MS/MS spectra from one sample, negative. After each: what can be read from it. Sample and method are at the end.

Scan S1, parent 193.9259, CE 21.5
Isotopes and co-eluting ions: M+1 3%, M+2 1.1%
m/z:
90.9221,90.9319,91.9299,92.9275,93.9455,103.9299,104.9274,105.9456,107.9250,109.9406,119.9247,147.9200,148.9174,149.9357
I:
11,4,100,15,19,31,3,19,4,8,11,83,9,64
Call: Reads as inorganic or metal-containing ion. Confidence 0.80. Retention time: 7.3 min.

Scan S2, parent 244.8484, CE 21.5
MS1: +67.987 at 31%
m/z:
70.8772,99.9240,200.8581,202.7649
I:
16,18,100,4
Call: Reads as inorganic or metal-containing ion. This scan alone may not settle the call. Confidence 0.78. Retention time: 7.4 min.

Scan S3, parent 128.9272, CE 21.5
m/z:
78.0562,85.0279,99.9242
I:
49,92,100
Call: Reads as inorganic or metal-containing ion. This scan alone may not settle the call. Confidence 0.78. The spectrum may be mixed. Retention time: 7.4 min.

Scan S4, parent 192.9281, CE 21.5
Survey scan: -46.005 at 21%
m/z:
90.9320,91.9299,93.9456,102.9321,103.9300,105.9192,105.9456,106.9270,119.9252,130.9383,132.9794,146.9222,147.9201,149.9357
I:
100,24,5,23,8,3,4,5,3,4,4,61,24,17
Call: Reads as inorganic or metal-containing ion. Confidence 0.80. Retention time: 7.3 min.

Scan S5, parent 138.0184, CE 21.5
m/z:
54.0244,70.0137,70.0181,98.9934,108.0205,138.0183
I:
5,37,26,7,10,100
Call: Reads as inorganic or metal-containing ion. This scan alone may not settle the call. Confidence 0.78. Retention time: 7.3 min.

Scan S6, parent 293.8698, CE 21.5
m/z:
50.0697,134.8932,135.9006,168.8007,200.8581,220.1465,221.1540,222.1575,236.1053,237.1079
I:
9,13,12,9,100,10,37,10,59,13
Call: Reads as inorganic or metal-containing ion. Confidence 0.80. The spectrum may be mixed. Retention time: 7.3 min.

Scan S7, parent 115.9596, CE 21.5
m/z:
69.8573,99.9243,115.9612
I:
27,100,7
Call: Reads as inorganic or metal-containing ion. This scan alone may not settle the call. Confidence 0.78. The spectrum may be mixed. Retention time: 7.4 min.

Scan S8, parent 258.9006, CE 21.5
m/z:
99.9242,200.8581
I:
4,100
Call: Reads as inorganic or metal-containing ion. This scan alone may not settle the call. Confidence 0.78. Retention time: 7.3 min.

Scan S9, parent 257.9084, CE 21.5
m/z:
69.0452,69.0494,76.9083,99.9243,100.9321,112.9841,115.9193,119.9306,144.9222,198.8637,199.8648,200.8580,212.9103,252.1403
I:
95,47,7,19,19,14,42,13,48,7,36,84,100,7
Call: Reads as inorganic or metal-containing ion. Confidence 0.80. Retention time: 7.4 min.

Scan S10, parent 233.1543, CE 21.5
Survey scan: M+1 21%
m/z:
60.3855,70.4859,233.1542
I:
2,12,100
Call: Best ion formula, uncertain: C15H21O2-. This scan alone may not settle the call. Retention time: 7.2 min.

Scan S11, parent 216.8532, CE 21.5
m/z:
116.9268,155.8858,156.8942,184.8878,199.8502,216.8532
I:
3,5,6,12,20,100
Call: Reads as inorganic or metal-containing ion. Confidence 0.80. Retention time: 7.4 min.

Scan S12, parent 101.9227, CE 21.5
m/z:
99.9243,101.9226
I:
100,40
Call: Reads as inorganic or metal-containing ion. This scan alone may not settle the call. Confidence 0.78. The spectrum may be mixed. Retention time: 7.4 min.

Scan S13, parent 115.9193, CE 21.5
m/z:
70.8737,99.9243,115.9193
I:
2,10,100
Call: Reads as inorganic or metal-containing ion. This scan alone may not settle the call. Confidence 0.78. Retention time: 7.2 min.

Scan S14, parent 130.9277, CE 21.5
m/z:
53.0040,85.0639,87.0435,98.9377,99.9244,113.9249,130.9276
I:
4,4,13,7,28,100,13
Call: Reads as inorganic or metal-containing ion. Confidence 0.80. Retention time: 7.3 min.

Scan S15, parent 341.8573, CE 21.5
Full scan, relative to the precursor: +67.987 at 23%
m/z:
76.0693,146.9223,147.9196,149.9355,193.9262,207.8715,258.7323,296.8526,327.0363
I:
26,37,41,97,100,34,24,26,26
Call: Reads as inorganic or metal-containing ion. Confidence 0.80. Retention time: 7.3 min.

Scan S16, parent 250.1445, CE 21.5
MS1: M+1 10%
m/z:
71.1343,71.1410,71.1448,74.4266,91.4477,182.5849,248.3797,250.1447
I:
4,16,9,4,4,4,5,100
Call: Reads as inorganic or metal-containing ion. This scan alone may not settle the call. Confidence 0.78. Retention time: 7.3 min.

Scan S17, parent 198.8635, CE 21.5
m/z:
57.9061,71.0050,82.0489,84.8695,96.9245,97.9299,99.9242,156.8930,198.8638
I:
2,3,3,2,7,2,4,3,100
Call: Reads as inorganic or metal-containing ion. Confidence 0.80. Retention time: 7.2 min.

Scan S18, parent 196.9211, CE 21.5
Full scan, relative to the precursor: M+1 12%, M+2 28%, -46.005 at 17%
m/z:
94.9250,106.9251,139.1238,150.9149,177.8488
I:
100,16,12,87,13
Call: Reads as inorganic or metal-containing ion. This scan alone may not settle the call. Confidence 0.78. Retention time: 7.3 min.

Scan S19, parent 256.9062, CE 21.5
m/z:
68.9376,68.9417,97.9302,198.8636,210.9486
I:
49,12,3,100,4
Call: Reads as inorganic or metal-containing ion. This scan alone may not settle the call. Confidence 0.78. Retention time: 7.3 min.

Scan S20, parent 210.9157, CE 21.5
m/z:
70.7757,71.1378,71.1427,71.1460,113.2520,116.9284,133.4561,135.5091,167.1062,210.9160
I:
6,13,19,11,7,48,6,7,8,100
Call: Reads as inorganic or metal-containing ion. This scan alone may not settle the call. Confidence 0.78. Retention time: 7.4 min.

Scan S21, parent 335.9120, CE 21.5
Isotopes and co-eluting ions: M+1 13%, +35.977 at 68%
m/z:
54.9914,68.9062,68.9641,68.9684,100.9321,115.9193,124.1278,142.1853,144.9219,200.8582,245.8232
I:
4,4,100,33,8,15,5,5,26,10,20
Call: Reads as inorganic or metal-containing ion. Confidence 0.65. Retention time: 7.4 min.

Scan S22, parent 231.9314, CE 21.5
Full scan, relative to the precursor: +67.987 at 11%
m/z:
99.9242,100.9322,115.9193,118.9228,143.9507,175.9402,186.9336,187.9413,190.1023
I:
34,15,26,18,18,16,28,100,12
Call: Reads as inorganic or metal-containing ion. Confidence 0.80. Retention time: 7.3 min.

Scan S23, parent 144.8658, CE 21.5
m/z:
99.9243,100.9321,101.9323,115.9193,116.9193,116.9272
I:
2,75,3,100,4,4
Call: Reads as inorganic or metal-containing ion. Confidence 0.80. The spectrum may be mixed. Retention time: 7.4 min.

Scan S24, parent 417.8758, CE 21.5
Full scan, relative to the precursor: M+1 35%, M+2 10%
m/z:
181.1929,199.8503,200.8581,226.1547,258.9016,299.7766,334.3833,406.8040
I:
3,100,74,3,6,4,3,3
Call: Reads as inorganic or metal-containing ion. Confidence 0.80. Retention time: 7.4 min.

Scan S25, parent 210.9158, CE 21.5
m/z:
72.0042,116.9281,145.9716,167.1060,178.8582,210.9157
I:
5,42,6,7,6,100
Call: Reads as inorganic or metal-containing ion. Confidence 0.65. Retention time: 7.2 min.

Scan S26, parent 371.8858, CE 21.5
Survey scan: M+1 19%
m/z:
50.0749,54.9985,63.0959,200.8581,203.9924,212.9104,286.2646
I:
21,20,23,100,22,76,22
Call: Reads as inorganic or metal-containing ion. This scan alone may not settle the call. Confidence 0.78. Retention time: 7.2 min.

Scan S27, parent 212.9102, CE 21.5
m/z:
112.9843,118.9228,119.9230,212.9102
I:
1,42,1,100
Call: Reads as inorganic or metal-containing ion. Confidence 0.80. Retention time: 7.2 min.

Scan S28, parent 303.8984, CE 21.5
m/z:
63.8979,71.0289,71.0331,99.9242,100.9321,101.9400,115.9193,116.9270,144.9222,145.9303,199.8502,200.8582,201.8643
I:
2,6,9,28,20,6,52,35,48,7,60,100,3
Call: Reads as inorganic or metal-containing ion. Confidence 0.80. Retention time: 7.3 min.

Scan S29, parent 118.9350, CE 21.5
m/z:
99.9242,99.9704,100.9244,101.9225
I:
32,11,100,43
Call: Reads as inorganic or metal-containing ion. This scan alone may not settle the call. Confidence 0.78. The spectrum may be mixed. Retention time: 7.2 min.

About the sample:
Organism: Solanum lycopersicum
MS platform: Thermo Q Exactive Plus Orbitrap
Run details: method: C30 reversed phase, negative mode; material: roots; treatment: control (no waterlogging); strain: Moneymaker; extract: isopropanol/chloroform/methanol lipid extraction; chromatography: Reversed phase; Thermo Accucore C30 (150 x 2.1mm,2.6um)
Study: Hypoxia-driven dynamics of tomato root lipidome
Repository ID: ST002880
